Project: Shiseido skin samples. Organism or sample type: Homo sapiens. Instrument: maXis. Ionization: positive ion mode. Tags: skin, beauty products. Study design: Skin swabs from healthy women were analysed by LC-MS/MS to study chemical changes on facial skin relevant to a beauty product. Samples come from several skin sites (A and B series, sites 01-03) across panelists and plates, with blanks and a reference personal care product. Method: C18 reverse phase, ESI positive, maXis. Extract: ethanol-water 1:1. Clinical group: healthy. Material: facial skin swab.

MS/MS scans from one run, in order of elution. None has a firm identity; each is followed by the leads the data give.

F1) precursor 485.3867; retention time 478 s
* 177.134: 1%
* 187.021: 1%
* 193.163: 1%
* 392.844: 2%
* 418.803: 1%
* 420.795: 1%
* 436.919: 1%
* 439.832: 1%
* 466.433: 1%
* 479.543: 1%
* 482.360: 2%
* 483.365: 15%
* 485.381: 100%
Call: Ion formula probably C26H54NaO6+. Another ion of the same compound would help confirm this.

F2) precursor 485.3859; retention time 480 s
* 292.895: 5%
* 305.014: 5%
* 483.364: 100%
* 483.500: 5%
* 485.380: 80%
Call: Ion formula probably C26H54NaO6+. Another ion of the same compound would help confirm this.

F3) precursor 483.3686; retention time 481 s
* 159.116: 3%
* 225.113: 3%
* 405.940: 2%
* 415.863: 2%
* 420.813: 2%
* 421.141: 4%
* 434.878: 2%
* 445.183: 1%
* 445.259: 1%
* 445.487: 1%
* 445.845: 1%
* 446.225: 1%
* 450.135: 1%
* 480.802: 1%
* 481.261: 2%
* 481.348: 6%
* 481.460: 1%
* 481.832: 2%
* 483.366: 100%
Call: Ion formula probably C26H52NaO6+. Another ion of the same compound would help confirm this.

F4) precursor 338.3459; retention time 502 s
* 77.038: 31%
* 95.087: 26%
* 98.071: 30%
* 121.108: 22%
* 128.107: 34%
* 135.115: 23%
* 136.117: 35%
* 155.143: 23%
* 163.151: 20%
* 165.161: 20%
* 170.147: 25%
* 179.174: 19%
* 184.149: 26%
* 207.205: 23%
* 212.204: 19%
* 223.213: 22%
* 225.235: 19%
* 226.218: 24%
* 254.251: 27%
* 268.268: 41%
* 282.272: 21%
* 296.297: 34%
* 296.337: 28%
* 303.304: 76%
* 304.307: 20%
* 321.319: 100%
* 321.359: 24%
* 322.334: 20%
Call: Ion formula C22H44NO+; adduct and structure open. A better scan would help confirm this.

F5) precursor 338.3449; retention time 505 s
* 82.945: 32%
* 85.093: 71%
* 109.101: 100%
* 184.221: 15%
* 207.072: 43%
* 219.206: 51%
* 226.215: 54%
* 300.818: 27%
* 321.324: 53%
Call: Ion formula probably C22H44NO+. A better scan would help confirm this.

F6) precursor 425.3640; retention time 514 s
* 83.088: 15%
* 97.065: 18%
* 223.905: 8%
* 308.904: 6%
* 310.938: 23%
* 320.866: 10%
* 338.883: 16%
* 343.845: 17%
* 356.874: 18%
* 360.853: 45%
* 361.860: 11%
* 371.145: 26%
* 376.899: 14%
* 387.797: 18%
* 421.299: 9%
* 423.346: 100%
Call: Ion formula probably C24H50NaO4+. Another ion of the same compound would help confirm this.

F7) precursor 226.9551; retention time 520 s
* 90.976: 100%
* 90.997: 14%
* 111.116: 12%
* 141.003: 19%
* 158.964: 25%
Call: Likely salt cluster ion: C3HO4F3Na3+. A better scan would help confirm this.

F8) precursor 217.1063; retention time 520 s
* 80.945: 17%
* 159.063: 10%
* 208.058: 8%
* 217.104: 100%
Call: Reads as inorganic or metal-containing ion. A better scan would help confirm this.

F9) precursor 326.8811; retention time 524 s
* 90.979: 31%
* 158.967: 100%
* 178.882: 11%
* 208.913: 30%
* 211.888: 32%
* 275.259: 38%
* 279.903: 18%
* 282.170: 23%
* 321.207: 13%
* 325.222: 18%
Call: Reads as inorganic or metal-containing ion. A better scan would help confirm this.

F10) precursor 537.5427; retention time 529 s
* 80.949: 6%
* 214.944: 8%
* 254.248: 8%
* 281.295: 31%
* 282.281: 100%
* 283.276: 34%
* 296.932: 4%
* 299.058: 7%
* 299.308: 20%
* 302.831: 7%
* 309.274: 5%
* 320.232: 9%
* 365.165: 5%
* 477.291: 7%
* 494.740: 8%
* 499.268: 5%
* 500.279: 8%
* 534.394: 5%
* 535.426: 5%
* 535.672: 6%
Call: [M+H]+ of C34H68N2O2; a weak lead is N-[2-(hexadecanoylamino)ethyl]hexadecanamide, CCCCCCCCCCCCCCCC(=O)NCCNC(=O)CCCCCCCCCCCCCCC or something close to it. A better scan would help confirm this.
Structure candidates for C34H68N2O2 [M+H]+, most likely first: N-[2-(hexadecanoylamino)ethyl]hexadecanamide, CCCCCCCCCCCCCCCC(=O)NCCNC(=O)CCCCCCCCCCCCCCC (0.55); 2-hexyl-N-[2-(2-hexyldecanoylamino)ethyl]decanamide, CCCCCCCCC(CCCCCC)C(=O)NCCNC(=O)C(CCCCCC)CCCCCCCC (0.03); something else (0.42)
Assigned peaks: 254.248: C16H32NO+; 281.295: C18H37N2+; 282.281: C18H36NO+; 283.276: C17H35N2O+; 299.308: C18H39N2O+

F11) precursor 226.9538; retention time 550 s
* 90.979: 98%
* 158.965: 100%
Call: Likely salt cluster ion: C3HO4F3Na3+.

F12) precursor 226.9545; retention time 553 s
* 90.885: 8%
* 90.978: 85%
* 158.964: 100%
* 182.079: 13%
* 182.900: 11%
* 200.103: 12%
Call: Likely salt cluster ion: C3HO4F3Na3+. A better scan would help confirm this.

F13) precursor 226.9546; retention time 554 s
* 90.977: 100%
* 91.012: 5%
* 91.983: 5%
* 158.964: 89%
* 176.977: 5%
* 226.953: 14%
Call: Likely salt cluster ion: C3HO4F3Na3+.

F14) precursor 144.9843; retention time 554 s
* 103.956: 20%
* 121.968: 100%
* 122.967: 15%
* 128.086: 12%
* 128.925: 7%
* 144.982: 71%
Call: Ion formula probably C5H2N2NaS+. A better scan would help confirm this. Some main peaks are unassigned, so the spectrum may be mixed.

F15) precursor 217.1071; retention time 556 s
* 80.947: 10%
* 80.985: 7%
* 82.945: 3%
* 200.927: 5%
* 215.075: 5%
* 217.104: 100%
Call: Reads as inorganic or metal-containing ion. A better scan would help confirm this.

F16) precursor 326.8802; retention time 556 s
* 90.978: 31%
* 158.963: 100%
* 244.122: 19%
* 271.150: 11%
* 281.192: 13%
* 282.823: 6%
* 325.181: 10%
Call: Reads as inorganic or metal-containing ion. A better scan would help confirm this.

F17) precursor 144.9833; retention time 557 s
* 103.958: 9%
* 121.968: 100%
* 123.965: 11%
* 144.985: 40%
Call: Ion formula probably C5H2N2NaS+. A better scan would help confirm this. Some main peaks are unassigned, so the spectrum may be mixed.

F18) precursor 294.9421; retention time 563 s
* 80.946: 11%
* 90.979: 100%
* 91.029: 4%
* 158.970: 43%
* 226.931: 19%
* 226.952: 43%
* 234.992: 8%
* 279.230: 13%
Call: Reads as inorganic or metal-containing ion.

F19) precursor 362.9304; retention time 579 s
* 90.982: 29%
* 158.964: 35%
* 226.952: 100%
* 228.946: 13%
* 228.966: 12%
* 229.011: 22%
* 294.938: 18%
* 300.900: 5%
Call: Reads as inorganic or metal-containing ion.
